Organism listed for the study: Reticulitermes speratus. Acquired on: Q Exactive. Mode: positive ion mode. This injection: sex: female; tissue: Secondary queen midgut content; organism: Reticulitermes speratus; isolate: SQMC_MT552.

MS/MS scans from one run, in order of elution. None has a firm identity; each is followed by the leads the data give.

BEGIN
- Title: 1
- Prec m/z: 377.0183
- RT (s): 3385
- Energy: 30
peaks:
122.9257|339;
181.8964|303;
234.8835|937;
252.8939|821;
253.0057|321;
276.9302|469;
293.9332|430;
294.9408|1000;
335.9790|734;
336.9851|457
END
Likely inorganic or metal-containing ion. Estimated probability 0.80.

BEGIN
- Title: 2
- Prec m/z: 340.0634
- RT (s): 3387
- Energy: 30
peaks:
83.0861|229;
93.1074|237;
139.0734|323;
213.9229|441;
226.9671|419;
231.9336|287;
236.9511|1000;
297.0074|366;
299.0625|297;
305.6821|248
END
Likely inorganic or metal-containing ion. Estimated probability 0.65.

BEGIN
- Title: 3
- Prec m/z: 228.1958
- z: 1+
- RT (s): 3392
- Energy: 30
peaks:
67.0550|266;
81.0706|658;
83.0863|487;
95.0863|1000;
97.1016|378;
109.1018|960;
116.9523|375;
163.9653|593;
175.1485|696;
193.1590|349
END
C13H26NO2+; most likely C13H25NO2 as [M+H]+. No structure assigned. Estimated probability 0.81.
Fragment ions: 67.0550 = C5H7+ | 81.0706 = C6H9+ | 83.0863 = C6H11+ | 95.0863 = C7H11+ | 97.1016 = C7H13+ | 109.1018 = C8H13+ | 175.1485 = C13H19+ | 193.1590 = C13H21O+

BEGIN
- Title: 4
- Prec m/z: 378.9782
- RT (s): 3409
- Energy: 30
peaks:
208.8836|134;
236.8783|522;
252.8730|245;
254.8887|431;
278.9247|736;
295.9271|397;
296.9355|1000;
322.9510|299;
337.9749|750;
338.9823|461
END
Likely inorganic or metal-containing ion. Estimated probability 0.80. The spectrum may be mixed.

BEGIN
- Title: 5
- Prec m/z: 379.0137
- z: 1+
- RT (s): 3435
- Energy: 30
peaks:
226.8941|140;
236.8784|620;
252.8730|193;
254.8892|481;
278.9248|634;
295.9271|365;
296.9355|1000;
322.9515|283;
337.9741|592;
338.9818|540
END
Likely inorganic or metal-containing ion. Estimated probability 0.80.

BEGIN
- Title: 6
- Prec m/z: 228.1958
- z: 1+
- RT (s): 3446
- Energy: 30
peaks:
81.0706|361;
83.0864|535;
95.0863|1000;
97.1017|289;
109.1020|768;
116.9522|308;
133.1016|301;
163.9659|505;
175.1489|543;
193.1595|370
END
C13H26NO2+; most likely C13H25NO2 as [M+H]+. No structure assigned. Estimated probability 0.89.
Possible structures for C13H25NO2 [M+H]+ (probability): 0.36 13-aminotridec-8-enoic acid, NCCCCC=CCCCCCCC(=O)O | 0.64 something else
Fragment ions: 81.0706 = C6H9+ | 83.0864 = C6H11+ | 95.0863 = C7H11+ | 97.1017 = C7H13+ | 109.1020 = C8H13+ | 133.1016 = C10H13+ | 175.1489 = C13H19+ | 193.1595 = C13H21O+

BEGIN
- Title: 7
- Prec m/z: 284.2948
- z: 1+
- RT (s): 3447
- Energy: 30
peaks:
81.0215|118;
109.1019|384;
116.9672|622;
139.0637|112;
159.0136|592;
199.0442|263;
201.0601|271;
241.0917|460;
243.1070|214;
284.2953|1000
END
Formula: undetermined. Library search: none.

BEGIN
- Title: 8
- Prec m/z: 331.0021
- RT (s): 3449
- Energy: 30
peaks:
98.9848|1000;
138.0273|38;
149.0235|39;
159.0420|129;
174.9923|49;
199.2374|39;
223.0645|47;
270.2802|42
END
Tentative formulas, best first: C8H8N2NaO11+, score 0.09. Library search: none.

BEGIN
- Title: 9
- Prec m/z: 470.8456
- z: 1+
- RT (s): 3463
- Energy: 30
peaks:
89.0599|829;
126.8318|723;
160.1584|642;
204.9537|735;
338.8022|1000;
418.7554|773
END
Likely inorganic or metal-containing ion. Estimated probability 0.65.

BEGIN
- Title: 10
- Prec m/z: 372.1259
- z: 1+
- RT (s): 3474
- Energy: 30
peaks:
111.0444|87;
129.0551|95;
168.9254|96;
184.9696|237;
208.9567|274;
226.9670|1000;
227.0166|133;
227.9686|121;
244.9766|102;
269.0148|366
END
Formula: undetermined. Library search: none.

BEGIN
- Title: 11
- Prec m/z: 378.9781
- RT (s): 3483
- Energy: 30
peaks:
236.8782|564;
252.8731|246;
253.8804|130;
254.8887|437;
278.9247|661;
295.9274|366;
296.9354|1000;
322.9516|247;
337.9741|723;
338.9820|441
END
Likely inorganic or metal-containing ion. Estimated probability 0.80. The spectrum may be mixed.

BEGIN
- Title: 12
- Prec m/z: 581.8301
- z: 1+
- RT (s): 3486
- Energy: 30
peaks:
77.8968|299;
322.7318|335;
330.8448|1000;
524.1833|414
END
Likely inorganic or metal-containing ion. Estimated probability 0.65.

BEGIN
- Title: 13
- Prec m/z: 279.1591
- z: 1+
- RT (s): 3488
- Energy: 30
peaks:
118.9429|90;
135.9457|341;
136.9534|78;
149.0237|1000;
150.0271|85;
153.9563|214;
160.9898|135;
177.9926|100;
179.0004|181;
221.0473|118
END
C16H23O4+; most likely C16H22O4 as [M+H]+. No structure assigned. Some main peaks are unassigned, so the spectrum may be mixed.

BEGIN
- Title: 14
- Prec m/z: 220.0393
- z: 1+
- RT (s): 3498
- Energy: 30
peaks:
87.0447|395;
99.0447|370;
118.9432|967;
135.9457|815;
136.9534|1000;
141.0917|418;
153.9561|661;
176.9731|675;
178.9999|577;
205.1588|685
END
Likely iron adduct ion: FeC7H16O4+. Estimated probability 0.63.

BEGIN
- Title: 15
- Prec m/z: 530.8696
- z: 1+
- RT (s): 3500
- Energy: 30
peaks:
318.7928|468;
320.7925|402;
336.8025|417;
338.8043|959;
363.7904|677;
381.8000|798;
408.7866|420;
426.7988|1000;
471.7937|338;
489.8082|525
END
Likely inorganic or metal-containing ion. Estimated probability 0.80.
